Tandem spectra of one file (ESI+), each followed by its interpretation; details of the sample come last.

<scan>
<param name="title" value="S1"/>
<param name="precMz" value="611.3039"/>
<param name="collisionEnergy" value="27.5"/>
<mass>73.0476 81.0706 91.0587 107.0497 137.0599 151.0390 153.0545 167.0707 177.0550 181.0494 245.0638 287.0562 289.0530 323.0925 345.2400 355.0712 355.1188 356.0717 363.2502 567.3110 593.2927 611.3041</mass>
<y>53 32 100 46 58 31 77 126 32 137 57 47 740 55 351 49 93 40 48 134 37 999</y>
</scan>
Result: Ion formula probably C29H48NaO12+. Class: Prenol lipids. (p = 0.87).
Fragment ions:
611.3041 C29H48NaO12+ precursor
593.2927 C29H46NaO11+ (loss of H2O)
345.2400 C20H34NaO3+
323.0925 C19H15O5+
289.0530 C9H14NaO9+
287.0562 C15H11O6+
245.0638 C8H14NaO7+
181.0494 C9H9O4+
177.0550 C10H9O3+
167.0707 C9H11O3+
153.0545 C8H9O3+
151.0390 C8H7O3+
137.0599 C8H9O2+
107.0497 C7H7O+
81.0706 C6H9+

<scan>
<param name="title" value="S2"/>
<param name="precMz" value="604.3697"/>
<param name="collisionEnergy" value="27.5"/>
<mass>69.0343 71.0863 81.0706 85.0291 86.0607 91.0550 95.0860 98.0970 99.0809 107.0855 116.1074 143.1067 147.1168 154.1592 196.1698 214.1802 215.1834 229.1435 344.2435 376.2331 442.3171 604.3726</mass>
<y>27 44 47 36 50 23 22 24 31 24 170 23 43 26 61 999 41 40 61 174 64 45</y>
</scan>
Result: Ion formula probably C30H54NO11+. (p = 0.56).
Fragment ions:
604.3726 C30H54NO11+ precursor
442.3171 C24H44NO6+
376.2331 C18H34NO7+
344.2435 C18H34NO5+
229.1435 C12H21O4+
214.1802 C12H24NO2+
196.1698 C12H22NO+
147.1168 C11H15+
116.1074 C6H14NO+
86.0607 C4H8NO+
81.0706 C6H9+
71.0863 C5H11+

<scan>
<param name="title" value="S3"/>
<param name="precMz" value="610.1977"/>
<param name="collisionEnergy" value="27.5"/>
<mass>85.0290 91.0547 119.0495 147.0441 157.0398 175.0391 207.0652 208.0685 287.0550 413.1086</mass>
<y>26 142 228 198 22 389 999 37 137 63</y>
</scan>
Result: Ion formula probably C24H36NO17+. (p = 0.63).
Fragment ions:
413.1086 C18H21O11+
287.0550 C15H11O6+
207.0652 C11H11O4+
175.0391 C10H7O3+
147.0441 C9H7O2+
119.0495 C8H7O+
91.0547 C7H7+

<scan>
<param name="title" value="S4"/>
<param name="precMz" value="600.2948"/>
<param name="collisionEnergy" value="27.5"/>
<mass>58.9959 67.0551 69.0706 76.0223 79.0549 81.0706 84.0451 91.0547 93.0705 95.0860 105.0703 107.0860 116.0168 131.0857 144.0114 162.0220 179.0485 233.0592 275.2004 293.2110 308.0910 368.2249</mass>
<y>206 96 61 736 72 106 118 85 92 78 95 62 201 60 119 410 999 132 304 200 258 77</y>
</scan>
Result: Ion formula probably C28H46N3O9S+. Class: Carboxylic acids and derivatives. (p = 0.86).
Fragment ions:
308.0910 C10H18N3O6S+
293.2110 C18H29O3+
275.2004 C18H27O2+
233.0592 C8H13N2O4S+
179.0485 C5H11N2O3S+
162.0220 C5H8NO3S+
144.0114 C5H6NO2S+
131.0857 C10H11+
116.0168 C4H6NOS+
107.0860 C8H11+
105.0703 C8H9+
95.0860 C7H11+
93.0705 C7H9+
91.0547 C7H7+
84.0451 C4H6NO+
81.0706 C6H9+
79.0549 C6H7+
76.0223 C2H6NS+
69.0706 C5H9+
67.0551 C5H7+
58.9959 C2H3S+

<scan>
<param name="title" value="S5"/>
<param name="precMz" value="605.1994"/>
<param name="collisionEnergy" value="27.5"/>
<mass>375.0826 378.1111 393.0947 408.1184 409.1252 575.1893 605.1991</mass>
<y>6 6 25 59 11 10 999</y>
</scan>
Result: Tentatively buddlenol A, COc1cc(C(O)C(CO)Oc2c(OC)cc(C3Oc4c(OC)cc(C=CC=O)cc4C3CO)cc2OC)ccc1O or a related isomer (C31H34O11, [M+Na]+). Class: 2-arylbenzofuran flavonoids. (p = 0.51).
Fragment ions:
605.1991 C31H34NaO11+ precursor
575.1893 C30H32NaO10+ (loss of CH2O)
408.1184 C21H21NaO7+•
393.0947 C20H18NaO7+
378.1111 C22H18O6+•
Chance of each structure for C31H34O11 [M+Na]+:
0.41 buddlenol A, COc1cc(C(O)C(CO)Oc2c(OC)cc(C3Oc4c(OC)cc(C=CC=O)cc4C3CO)cc2OC)ccc1O
0.59 other

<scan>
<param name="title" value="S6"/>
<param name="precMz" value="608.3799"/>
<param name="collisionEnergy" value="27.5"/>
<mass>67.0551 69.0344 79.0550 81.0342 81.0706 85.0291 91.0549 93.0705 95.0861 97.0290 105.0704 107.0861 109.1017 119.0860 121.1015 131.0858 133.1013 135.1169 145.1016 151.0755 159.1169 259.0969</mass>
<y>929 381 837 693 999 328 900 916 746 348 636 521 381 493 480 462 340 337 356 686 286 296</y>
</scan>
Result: Ion formula probably C33H54NO9+. (p = 0.59).
Fragment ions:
259.0969 C15H15O4+
159.1169 C12H15+
151.0755 C9H11O2+
145.1016 C11H13+
135.1169 C10H15+
133.1013 C10H13+
131.0858 C10H11+
121.1015 C9H13+
119.0860 C9H11+
109.1017 C8H13+
107.0861 C8H11+
105.0704 C8H9+
97.0290 C5H5O2+
95.0861 C7H11+
93.0705 C7H9+
91.0549 C7H7+
85.0291 C4H5O2+
81.0706 C6H9+
81.0342 C5H5O+
79.0550 C6H7+
69.0344 C4H5O+
67.0551 C5H7+

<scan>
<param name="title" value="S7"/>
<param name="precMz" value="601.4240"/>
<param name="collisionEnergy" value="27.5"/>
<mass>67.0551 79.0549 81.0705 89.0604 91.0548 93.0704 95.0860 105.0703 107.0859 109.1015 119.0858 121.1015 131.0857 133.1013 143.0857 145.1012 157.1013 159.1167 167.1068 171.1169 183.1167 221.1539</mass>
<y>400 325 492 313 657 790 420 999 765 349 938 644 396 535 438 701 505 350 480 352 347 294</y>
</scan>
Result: Small ions: 171.1169 C13H15+, 157.1013 C12H13+, 145.1012 C11H13+, 143.0857 C11H11+, 133.1013 C10H13+, 131.0857 C10H11+, 121.1015 C9H13+, 119.0858 C9H11+, 109.1015 C8H13+, 107.0859 C8H11+, 105.0703 C8H9+, 95.0860 C7H11+, 93.0704 C7H9+, 91.0548 C7H7+, 89.0604 C4H9O2+, 81.0705 C6H9+, 79.0549 C6H7+. Commonly read as 91.0548 (benzyl or tropylium), 89.0604 (polyethylene glycol unit), though other structures fit. Tentative formulas, best first: C33H62O7P+, score 0.32; C40H57O4+, score 0.13. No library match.

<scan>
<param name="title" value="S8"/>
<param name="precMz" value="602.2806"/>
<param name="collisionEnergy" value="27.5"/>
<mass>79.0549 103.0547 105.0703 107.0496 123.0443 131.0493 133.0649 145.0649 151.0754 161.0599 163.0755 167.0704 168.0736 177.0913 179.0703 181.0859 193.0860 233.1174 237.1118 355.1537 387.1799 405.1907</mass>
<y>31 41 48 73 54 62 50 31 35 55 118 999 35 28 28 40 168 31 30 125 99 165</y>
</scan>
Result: Tentatively COc1cc(CC(CO)C(COC2OC(CO)C(O)C(O)C2O)Cc2cc(OC)c(O)c(OC)c2)cc(OC)c1O or a related isomer (C28H40O13, [M+NH4]+). Class: Lignan glycosides. (p = 0.51).
Fragment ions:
405.1907 C22H29O7+
193.0860 C11H13O3+
181.0859 C10H13O3+
167.0704 C9H11O3+
163.0755 C10H11O2+
161.0599 C10H9O2+
133.0649 C9H9O+
131.0493 C9H7O+
123.0443 C7H7O2+
107.0496 C7H7O+
105.0703 C8H9+
103.0547 C8H7+
Chance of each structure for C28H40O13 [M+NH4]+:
0.23 COc1cc(CC(CO)C(COC2OC(CO)C(O)C(O)C2O)Cc2cc(OC)c(O)c(OC)c2)cc(OC)c1O
0.04 COCC(Cc1cc(OC)c(O)c(OC)c1)C(COC1OC(CO)C(O)C(O)C1O)Cc1cc(O)c(O)c(OC)c1
0.03 COc1cc(CC(CO)C(CO)Cc2cc(OC)c(OC3OC(CO)C(O)C(O)C3O)c(OC)c2)cc(OC)c1O
0.70 other

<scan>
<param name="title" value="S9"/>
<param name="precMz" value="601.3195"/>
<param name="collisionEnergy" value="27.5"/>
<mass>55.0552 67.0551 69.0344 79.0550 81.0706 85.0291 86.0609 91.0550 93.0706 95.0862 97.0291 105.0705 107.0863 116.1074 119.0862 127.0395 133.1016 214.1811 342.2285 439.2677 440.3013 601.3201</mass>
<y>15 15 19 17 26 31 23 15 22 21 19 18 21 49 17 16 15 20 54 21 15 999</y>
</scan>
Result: Precursor loses C6H10O5 to 439.2677. Small ions: 133.1016 C10H13+, 127.0395 C6H7O3+, 119.0862 C9H11+, 116.1074 C6H14NO+, 105.0705 C8H9+, 97.0291 C5H5O2+, 95.0862 C7H11+, 93.0706 C7H9+, 85.0291 C4H5O2+, 81.0706 C6H9+. No formula scored well. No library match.

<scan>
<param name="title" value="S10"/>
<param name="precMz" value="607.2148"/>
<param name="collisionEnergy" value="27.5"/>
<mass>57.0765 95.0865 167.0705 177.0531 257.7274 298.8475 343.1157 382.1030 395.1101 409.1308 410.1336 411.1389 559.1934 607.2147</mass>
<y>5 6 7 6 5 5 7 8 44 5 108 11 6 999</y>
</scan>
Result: C31H36NaO11+; most likely C31H36O11 as [M+Na]+. No structure assigned. Class: Furanoid lignans. (p = 0.93).
Fragment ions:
607.2147 C31H36NaO11+ precursor
410.1336 C21H23NaO7+•
395.1101 C20H20NaO7+
343.1157 C17H20NaO6+
177.0531 C8H10NaO3+
167.0705 C9H11O3+
95.0865 C7H11+
Chance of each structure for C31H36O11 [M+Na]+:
0.25 buddlenol B, COc1cc(C(O)C(CO)Oc2c(OC)cc(C3Oc4c(OC)cc(C=CCO)cc4C3CO)cc2OC)ccc1O
0.23 Hedyotol C, COc1cc(C(O)C(CO)Oc2c(OC)cc(C3OCC4C(c5ccc(O)c(OC)c5)OCC34)cc2OC)ccc1O
0.52 other

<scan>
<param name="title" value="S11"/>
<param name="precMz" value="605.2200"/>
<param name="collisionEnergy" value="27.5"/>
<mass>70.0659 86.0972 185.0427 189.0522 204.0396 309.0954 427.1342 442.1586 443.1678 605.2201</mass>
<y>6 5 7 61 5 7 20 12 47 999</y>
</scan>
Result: Tentatively Tortoside B (Manglieside E), COc1cc(C2OCC(Cc3cc(OC)c(OC4OC(CO)C(O)C(O)C4O)c(OC)c3)C2CO)cc(OC)c1O or a related isomer (C28H38O13, [M+Na]+). (p = 0.51).
Fragment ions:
605.2201 C28H38NaO13+ precursor
443.1678 C22H28NaO8+
309.0954 C13H18NaO7+
189.0522 C9H10NaO3+
185.0427 C6H10NaO5+
Chance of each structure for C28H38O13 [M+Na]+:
0.19 Tortoside B (Manglieside E), COc1cc(C2OCC(Cc3cc(OC)c(OC4OC(CO)C(O)C(O)C4O)c(OC)c3)C2CO)cc(OC)c1O
0.15 5,5'-Dimethoxylariciresinol 4-O-glucoside, COc1cc(CC2COC(c3cc(OC)c(OC4OC(CO)C(O)C(O)C4O)c(OC)c3)C2CO)cc(OC)c1O
0.07 COc1cc(C2CC(CO)C(Cc3cc(OC)c(OC4OC(CO)C(O)C(O)C4O)c(OC)c3)O2)cc(OC)c1O
0.59 other

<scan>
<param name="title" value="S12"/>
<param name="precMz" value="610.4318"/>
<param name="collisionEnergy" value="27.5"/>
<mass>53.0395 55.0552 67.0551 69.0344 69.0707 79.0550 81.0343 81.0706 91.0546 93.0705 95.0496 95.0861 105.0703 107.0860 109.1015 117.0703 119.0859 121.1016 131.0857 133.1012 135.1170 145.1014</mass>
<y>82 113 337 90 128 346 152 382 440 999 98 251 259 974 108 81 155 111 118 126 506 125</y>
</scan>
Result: C34H60NO8+; most likely C34H56O8 as [M+NH4]+. No structure assigned. (p = 0.87).
Fragment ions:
145.1014 C11H13+
135.1170 C10H15+
133.1012 C10H13+
131.0857 C10H11+
121.1016 C9H13+
119.0859 C9H11+
117.0703 C9H9+
109.1015 C8H13+
107.0860 C8H11+
105.0703 C8H9+
95.0861 C7H11+
95.0496 C6H7O+
93.0705 C7H9+
91.0546 C7H7+
81.0706 C6H9+
81.0343 C5H5O+
79.0550 C6H7+
69.0707 C5H9+
69.0344 C4H5O+
67.0551 C5H7+
55.0552 C4H7+
53.0395 C4H5+

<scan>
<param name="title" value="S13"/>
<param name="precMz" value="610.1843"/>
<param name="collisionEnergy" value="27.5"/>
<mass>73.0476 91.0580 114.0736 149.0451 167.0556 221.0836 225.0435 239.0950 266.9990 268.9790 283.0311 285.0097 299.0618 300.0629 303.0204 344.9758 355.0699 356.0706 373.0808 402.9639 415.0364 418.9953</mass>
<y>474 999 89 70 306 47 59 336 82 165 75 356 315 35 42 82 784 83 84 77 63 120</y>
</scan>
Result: Reads as siloxane background ion. (p = 0.95).

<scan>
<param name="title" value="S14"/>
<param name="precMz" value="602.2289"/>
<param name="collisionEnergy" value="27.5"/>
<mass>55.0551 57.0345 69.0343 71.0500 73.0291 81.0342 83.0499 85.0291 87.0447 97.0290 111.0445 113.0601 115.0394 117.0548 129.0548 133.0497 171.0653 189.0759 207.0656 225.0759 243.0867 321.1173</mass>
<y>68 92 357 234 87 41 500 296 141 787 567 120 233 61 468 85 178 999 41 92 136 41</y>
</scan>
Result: Ion formula probably C23H40NO17+. (p = 0.61).
Fragment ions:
243.0867 C11H15O6+
225.0759 C11H13O5+
207.0656 C11H11O4+
189.0759 C8H13O5+
171.0653 C8H11O4+
133.0497 C5H9O4+
129.0548 C6H9O3+
117.0548 C5H9O3+
115.0394 C5H7O3+
113.0601 C6H9O2+
111.0445 C6H7O2+
97.0290 C5H5O2+
87.0447 C4H7O2+
85.0291 C4H5O2+
83.0499 C5H7O+
81.0342 C5H5O+
73.0291 C3H5O2+
71.0500 C4H7O+
69.0343 C4H5O+
57.0345 C3H5O+
55.0551 C4H7+

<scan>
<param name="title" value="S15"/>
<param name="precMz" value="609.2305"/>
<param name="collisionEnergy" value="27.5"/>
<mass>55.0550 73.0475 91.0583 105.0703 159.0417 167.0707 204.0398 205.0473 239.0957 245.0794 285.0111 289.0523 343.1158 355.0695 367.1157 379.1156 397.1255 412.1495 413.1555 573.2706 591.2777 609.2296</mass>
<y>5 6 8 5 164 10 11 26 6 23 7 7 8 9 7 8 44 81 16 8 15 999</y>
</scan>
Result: Tentatively COc1cc(CC2COC(c3cc(OC)c(OC(CO)C(O)c4ccc(O)c(OC)c4)c(OC)c3)C2CO)ccc1O or a related isomer (C31H38O11, [M+Na]+). (p = 0.51).
Fragment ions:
609.2296 C31H38NaO11+ precursor
412.1495 C21H25NaO7+•
397.1255 C20H22NaO7+
379.1156 C20H20NaO6+
367.1157 C19H20NaO6+
343.1158 C17H20NaO6+
245.0794 C12H14NaO4+
205.0473 C9H10NaO4+
167.0707 C9H11O3+
159.0417 C8H8NaO2+
Chance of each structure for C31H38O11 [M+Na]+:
0.25 COc1cc(CC2COC(c3cc(OC)c(OC(CO)C(O)c4ccc(O)c(OC)c4)c(OC)c3)C2CO)ccc1O
0.24 COc1cc(C(O)C(CO)Oc2c(OC)cc(C3Oc4c(OC)cc(CCCO)cc4C3CO)cc2OC)ccc1O
0.51 other

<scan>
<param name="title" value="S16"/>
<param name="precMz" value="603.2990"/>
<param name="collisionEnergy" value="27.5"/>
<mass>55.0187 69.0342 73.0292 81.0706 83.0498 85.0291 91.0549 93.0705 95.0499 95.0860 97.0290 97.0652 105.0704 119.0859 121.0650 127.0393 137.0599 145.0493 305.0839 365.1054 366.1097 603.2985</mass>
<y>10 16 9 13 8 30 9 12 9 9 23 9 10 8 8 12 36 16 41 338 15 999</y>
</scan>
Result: C27H48NaO13+; most likely C27H48O13 as [M+Na]+. No structure assigned. (p = 0.86).
Fragment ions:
603.2985 C27H48NaO13+ precursor
365.1054 C12H22NaO11+
145.0493 C6H9O4+
137.0599 C8H9O2+
97.0290 C5H5O2+
85.0291 C4H5O2+
69.0342 C4H5O+

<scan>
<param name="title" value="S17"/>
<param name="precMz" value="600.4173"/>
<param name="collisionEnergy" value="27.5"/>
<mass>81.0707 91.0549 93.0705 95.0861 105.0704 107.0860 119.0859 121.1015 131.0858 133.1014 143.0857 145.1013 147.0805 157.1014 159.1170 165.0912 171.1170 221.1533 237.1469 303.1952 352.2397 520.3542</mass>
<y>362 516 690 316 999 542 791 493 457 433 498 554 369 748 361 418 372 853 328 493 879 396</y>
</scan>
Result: Small ions: 171.1170 C13H15+, 159.1170 C12H15+, 157.1014 C12H13+, 147.0805 C10H11O+, 145.1013 C11H13+, 143.0857 C11H11+, 133.1014 C10H13+, 131.0858 C10H11+, 121.1015 C9H13+, 119.0859 C9H11+, 107.0860 C8H11+, 105.0704 C8H9+, 95.0861 C7H11+, 93.0705 C7H9+, 91.0549 C7H7+. Commonly read as 91.0549 (benzyl or tropylium), though other structures fit. No formula scored well. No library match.

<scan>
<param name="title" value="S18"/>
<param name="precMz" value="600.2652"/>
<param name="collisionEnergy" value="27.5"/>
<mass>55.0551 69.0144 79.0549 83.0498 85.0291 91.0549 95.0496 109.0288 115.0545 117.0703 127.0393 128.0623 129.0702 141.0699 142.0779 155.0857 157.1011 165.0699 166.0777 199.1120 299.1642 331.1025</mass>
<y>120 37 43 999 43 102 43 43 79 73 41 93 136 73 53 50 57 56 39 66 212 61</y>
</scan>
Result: C28H42NO13+; most likely C28H38O13 as [M+NH4]+. No structure assigned. (p = 0.85).
Fragment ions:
331.1025 C14H19O9+
299.1642 C19H23O3+
199.1120 C14H15O+
165.0699 C13H9+
157.1011 C12H13+
155.0857 C12H11+
141.0699 C11H9+
129.0702 C10H9+
127.0393 C6H7O3+
117.0703 C9H9+
115.0545 C9H7+
109.0288 C6H5O2+
95.0496 C6H7O+
91.0549 C7H7+
85.0291 C4H5O2+
83.0498 C5H7O+
79.0549 C6H7+
55.0551 C4H7+

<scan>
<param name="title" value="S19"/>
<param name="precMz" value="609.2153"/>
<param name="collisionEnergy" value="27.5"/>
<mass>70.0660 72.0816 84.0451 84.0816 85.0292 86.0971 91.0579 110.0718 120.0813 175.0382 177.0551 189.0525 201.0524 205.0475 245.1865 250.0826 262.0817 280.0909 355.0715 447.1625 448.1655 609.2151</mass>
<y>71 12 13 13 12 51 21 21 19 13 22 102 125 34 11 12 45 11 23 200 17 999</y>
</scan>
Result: Precursor loses C6H10O5 to 447.1625. Small ions: 120.0813 C8H10N+, 110.0718 C5H8N3+, 86.0971 C5H12N+, 84.0451 C4H6NO+. Commonly read as 86.0971 (leucine or isoleucine immonium), though other structures fit. No formula scored well. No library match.

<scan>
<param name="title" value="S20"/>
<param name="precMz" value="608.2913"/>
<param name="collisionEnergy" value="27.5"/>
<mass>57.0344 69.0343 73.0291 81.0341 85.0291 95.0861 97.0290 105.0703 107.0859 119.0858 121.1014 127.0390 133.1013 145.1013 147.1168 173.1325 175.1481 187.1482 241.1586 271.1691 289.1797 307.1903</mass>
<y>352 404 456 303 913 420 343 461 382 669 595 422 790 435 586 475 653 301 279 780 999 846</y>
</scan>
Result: C27H46NO14+; most likely C27H42O14 as [M+NH4]+. No structure assigned. (p = 0.88).
Fragment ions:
307.1903 C18H27O4+
289.1797 C18H25O3+
271.1691 C18H23O2+
241.1586 C17H21O+
187.1482 C14H19+
175.1481 C13H19+
173.1325 C13H17+
147.1168 C11H15+
145.1013 C11H13+
133.1013 C10H13+
127.0390 C6H7O3+
121.1014 C9H13+
119.0858 C9H11+
107.0859 C8H11+
105.0703 C8H9+
97.0290 C5H5O2+
95.0861 C7H11+
85.0291 C4H5O2+
81.0341 C5H5O+
73.0291 C3H5O2+
69.0343 C4H5O+
57.0344 C3H5O+

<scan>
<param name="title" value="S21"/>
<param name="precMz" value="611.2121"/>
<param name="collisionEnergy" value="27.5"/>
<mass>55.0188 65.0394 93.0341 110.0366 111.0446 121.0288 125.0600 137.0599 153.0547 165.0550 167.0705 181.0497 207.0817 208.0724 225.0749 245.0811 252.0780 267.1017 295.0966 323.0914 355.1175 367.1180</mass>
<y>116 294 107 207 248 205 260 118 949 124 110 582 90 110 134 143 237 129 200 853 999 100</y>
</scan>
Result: C32H35O12+; most likely C32H34O12 as [M+H]+. No structure assigned. (p = 0.81).
Fragment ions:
367.1180 C21H19O6+
355.1175 C20H19O6+
323.0914 C19H15O5+
295.0966 C18H15O4+
267.1017 C17H15O3+
252.0780 C16H12O3+•
245.0811 C14H13O4+
207.0817 C15H11O+
181.0497 C9H9O4+
167.0705 C9H11O3+
165.0550 C9H9O3+
153.0547 C8H9O3+
137.0599 C8H9O2+
125.0600 C7H9O2+
121.0288 C7H5O2+
111.0446 C6H7O2+
110.0366 C6H6O2+•
93.0341 C6H5O+
65.0394 C5H5+
55.0188 C3H3O+
Chance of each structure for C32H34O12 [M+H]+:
0.12 COc1cc(C(=O)C(CO)Oc2c(OC)cc(C3Oc4c(OC)cc(C=CC=O)cc4C3CO)cc2OC)cc(OC)c1O (in silico)
0.88 other

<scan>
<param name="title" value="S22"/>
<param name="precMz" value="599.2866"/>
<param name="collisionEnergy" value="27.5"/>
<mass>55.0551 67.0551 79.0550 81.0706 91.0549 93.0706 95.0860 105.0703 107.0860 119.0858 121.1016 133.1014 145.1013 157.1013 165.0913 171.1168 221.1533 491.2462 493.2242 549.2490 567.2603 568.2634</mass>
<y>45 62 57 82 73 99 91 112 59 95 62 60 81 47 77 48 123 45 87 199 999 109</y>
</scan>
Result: Precursor loses CH4O to 567.2603. Small ions: 145.1013 C11H13+, 133.1014 C10H13+, 121.1016 C9H13+, 119.0858 C9H11+, 107.0860 C8H11+, 105.0703 C8H9+, 95.0860 C7H11+, 93.0706 C7H9+, 91.0549 C7H7+. Tentative formulas, best first: C33H43O10+, score 0.17. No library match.

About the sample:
Organism listed for the study: Platycodon grandiflorus
Instrument: Q Exactive
Title: Reference metabolome of Platycodon grandiflorus, several tissues, redundant spectra removed
